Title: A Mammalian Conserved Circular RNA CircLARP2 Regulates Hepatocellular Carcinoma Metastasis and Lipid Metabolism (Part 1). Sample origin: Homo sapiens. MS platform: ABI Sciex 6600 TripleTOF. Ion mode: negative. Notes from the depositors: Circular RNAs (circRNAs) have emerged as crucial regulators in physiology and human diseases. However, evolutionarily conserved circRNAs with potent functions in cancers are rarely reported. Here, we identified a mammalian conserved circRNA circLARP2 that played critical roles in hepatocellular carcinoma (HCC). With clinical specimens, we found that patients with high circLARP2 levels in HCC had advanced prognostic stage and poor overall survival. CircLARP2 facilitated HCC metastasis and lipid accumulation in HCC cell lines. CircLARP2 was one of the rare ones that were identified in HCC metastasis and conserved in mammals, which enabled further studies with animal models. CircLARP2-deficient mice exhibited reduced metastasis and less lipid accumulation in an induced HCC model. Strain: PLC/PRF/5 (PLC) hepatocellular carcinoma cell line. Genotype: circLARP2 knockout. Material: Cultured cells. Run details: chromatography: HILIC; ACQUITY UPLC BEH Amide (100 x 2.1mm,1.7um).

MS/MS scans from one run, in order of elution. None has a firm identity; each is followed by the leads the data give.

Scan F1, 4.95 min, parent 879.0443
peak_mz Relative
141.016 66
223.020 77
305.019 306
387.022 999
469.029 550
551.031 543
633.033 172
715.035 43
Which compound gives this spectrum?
Reads as salt cluster ion (C22H33O22Na10-).

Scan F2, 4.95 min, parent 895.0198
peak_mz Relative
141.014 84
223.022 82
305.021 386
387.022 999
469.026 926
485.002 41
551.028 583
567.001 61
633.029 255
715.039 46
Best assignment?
Reads as salt cluster ion (C22H33O22Na9K-).

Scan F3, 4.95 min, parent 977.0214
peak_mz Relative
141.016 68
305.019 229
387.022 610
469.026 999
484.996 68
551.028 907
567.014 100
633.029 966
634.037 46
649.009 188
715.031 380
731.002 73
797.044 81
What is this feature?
Reads as salt cluster ion (C22H36O26PNa10-).

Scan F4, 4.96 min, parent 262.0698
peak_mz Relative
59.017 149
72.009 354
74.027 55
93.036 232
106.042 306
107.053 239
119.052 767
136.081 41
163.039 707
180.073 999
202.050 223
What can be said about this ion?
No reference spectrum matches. Formula: undetermined. Neutral losses: C2H4O2 to 202.050. Small ions: 72.009 C2H2NO2-.

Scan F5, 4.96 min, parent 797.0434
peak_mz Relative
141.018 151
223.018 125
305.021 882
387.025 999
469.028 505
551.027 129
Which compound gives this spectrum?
Reads as salt cluster ion (C20H30O20Na9-).

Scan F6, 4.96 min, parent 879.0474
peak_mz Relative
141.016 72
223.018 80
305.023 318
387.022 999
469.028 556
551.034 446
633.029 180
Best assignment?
Reads as salt cluster ion (C22H33O22Na10-).

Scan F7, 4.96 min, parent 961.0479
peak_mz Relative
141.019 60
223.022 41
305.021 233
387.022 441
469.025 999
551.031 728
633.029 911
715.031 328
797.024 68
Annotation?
Reads as salt cluster ion (C24H36O24Na11-).

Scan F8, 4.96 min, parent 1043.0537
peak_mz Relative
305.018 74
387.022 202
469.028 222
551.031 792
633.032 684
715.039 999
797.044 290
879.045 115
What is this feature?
Reads as salt cluster ion (C26H39O26Na12-).

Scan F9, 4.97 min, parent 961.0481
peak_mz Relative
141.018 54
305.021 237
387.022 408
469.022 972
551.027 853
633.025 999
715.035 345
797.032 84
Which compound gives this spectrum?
Reads as salt cluster ion (C24H36O24Na11-).

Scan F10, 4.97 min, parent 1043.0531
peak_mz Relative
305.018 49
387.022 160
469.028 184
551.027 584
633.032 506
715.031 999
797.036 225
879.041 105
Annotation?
Reads as salt cluster ion (C26H39O26Na12-).

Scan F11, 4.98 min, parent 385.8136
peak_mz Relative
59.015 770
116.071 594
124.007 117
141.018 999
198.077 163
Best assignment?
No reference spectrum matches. Formula: undetermined. Small ions: 116.071 C5H10NO2-, 59.015 C2H3O2-.

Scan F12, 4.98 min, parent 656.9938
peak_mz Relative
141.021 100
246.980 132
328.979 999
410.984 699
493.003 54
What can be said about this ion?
Likely inorganic or metal-containing ion. This scan alone may not settle the call.

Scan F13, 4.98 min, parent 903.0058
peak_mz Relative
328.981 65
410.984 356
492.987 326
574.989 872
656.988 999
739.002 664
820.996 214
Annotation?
Reads as salt cluster ion (C20H31O22F3Na8K-).

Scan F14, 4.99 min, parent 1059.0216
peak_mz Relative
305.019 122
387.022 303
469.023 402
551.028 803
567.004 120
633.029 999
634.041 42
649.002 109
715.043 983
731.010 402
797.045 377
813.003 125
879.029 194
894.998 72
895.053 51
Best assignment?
Reads as salt cluster ion (C24H39O28PNa11-).

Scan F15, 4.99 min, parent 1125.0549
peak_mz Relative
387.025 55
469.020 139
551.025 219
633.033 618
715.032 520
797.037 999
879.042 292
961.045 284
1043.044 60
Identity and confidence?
Reads as salt cluster ion (C28H42O28Na13-).

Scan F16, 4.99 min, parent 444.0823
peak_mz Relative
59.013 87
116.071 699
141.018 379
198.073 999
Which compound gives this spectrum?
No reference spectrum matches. Candidate ion formulas, none certain: C23H14N3O7-, score 0.13. Small ions: 116.071 C5H10NO2-, 59.013 C2H3O2-.

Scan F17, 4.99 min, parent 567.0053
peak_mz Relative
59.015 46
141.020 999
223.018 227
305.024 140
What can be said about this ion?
Reads as salt cluster ion (C12H21O16PNa5-).

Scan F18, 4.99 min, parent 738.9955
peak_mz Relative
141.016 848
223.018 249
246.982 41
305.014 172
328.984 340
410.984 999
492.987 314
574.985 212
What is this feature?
Reads as salt cluster ion (C14H23N2O21Na8-).

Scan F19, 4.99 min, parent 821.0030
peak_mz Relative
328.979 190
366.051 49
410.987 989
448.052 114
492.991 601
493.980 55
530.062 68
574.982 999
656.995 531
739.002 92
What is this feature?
Reads as salt cluster ion (C16H26N2O23Na9-).

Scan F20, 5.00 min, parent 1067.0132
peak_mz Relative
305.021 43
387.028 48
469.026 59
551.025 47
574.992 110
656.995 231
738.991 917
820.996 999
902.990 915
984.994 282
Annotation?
Reads as salt cluster ion (C24H39O28Na11K-).

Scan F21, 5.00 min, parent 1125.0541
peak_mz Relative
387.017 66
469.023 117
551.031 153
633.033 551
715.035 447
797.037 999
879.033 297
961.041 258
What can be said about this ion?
Reads as salt cluster ion (C28H42O28Na13-).

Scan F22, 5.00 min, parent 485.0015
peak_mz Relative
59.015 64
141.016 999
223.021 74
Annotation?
Reads as salt cluster ion (C12H18O12Na4K-).

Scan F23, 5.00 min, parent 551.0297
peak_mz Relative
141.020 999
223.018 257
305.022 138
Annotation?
Reads as salt cluster ion (C14H21O14Na6-).

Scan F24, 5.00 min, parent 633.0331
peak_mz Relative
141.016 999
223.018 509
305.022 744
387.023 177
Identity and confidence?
Reads as salt cluster ion (C16H24O16Na7-).

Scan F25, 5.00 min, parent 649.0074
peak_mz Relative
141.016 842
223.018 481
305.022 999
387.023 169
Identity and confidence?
Reads as salt cluster ion (C14H24O18PNa6-).
